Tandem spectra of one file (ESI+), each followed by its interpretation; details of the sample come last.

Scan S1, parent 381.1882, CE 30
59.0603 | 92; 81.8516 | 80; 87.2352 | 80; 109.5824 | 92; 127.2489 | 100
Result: Tentative composition C18H30NaO7+. Another ion of the same compound would help confirm this. Much of the strong signal is not assigned to this ion. The spectrum may be mixed. Observed at 26.8 min.

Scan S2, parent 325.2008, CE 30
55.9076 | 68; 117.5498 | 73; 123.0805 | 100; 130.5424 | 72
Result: Tentative composition C18H29O5+. Another ion of the same compound would help confirm this. Much of the strong signal is not assigned to this ion. The spectrum may be mixed. Observed at 26.8 min.

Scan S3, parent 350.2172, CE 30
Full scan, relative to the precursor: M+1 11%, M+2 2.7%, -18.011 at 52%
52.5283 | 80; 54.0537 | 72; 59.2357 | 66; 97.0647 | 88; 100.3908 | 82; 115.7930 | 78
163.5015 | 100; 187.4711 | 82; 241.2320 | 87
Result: Composition C16H32NO7+; not identified further. This scan alone may not settle the call. Much of the strong signal is not assigned to this ion. Observed at 26.8 min.

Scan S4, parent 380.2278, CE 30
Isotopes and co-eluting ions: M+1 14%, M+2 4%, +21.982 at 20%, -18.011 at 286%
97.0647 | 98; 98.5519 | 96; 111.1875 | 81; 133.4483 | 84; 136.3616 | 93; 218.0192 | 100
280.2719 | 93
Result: Composition C17H34NO8+; not identified further. This scan alone may not settle the call. Much of the strong signal is not assigned to this ion. Observed at 26.8 min.

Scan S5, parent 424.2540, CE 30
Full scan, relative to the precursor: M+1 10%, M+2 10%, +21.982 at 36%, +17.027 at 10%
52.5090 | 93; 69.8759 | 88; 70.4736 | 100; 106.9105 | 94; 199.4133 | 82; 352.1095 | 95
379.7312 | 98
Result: Tentative composition C19H38NO9+. Another ion of the same compound would help confirm this. Much of the strong signal is not assigned to this ion. Observed at 26.8 min.

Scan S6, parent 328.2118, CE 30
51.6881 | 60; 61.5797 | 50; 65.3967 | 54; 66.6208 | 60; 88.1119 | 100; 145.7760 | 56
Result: Tentative composition C17H30NO5+. This scan alone may not settle the call. Much of the strong signal is not assigned to this ion. The spectrum may be mixed. Observed at 26.8 min.

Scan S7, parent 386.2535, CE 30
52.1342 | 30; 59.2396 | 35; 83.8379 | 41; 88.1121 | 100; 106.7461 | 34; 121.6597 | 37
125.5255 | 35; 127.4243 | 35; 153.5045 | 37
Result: Tentative composition C20H36NO6+. This scan alone may not settle the call. Much of the strong signal is not assigned to this ion. The spectrum may be mixed. Observed at 26.8 min.

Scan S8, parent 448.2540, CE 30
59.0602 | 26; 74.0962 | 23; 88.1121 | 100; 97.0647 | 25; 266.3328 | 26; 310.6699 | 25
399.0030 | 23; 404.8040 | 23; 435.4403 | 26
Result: Fragments with one fitting formula: 97.0647 C6H9O+, 88.1121 C5H14N+, 74.0962 C4H12N+, 59.0602 C2H7N2+. The spectrum may be mixed. Observed at 26.8 min.

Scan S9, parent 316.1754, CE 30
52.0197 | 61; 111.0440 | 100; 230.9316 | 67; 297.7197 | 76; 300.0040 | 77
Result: Composition C15H26NO6+; not identified further. This scan alone may not settle the call. The spectrum may be mixed. Observed at 26.8 min.

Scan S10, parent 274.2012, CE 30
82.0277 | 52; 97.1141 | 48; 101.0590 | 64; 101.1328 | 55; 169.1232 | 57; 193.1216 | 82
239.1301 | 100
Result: Tentative composition C14H28NO4+. This scan alone may not settle the call. Confidence 0.82. The spectrum may be mixed. Observed at 26.8 min.
Peak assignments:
- 193.1216 C12H17O2+ (C2H11NO2 lost)
- 101.1328 C7H17+
- 101.0590 C5H9O2+
- 82.0277 C4H4NO+

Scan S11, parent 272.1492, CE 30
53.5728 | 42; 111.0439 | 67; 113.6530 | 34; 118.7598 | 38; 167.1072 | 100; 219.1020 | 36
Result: Composition C13H22NO5+; not identified further. Confidence 0.93. The spectrum may be mixed. Observed at 26.8 min.
Peak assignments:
- 219.1020 C13H15O3+ (2 H2O + NH3 lost)
- 167.1072 C10H15O2+
- 111.0439 C6H7O2+

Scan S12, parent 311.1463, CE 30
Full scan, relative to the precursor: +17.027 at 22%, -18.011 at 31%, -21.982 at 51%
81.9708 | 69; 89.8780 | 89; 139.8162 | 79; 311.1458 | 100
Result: Tentative composition C14H24NaO6+. Another ion of the same compound would help confirm this. Much of the strong signal is not assigned to this ion. Observed at 26.8 min.

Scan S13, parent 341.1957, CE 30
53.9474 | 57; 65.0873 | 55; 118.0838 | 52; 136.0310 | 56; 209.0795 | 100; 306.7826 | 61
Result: Tentative composition C18H29O6+. This scan alone may not settle the call. The spectrum may be mixed. Observed at 26.8 min.

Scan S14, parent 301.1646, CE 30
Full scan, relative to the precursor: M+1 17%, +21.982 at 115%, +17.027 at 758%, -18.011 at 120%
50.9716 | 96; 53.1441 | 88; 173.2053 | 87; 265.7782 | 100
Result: Tentative composition C15H25O6+. Another ion of the same compound would help confirm this. Much of the strong signal is not assigned to this ion. Observed at 26.8 min.

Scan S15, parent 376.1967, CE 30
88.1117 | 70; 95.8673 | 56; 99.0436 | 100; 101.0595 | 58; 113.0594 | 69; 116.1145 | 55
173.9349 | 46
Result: Tentative composition C17H30NO8+. This scan alone may not settle the call. Confidence 0.84. The spectrum may be mixed. Observed at 26.8 min.
Peak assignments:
- 113.0594 C6H9O2+
- 101.0595 C5H9O2+
- 99.0436 C5H7O2+

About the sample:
Organism or sample type: Caenorhabditis elegans
Mass spectrometer: Thermo Orbitrap ID-X Tribrid
Study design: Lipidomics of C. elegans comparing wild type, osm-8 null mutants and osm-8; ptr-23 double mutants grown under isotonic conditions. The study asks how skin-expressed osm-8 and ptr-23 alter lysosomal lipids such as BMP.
This injection: medium: NGM plates with OP50, 51 mM NaCl; method: positive mode lipidomics, C18; time: day 1 adult; genotype: osm-8(dr170) mutant; material: whole worms (day 1 adults)
Study: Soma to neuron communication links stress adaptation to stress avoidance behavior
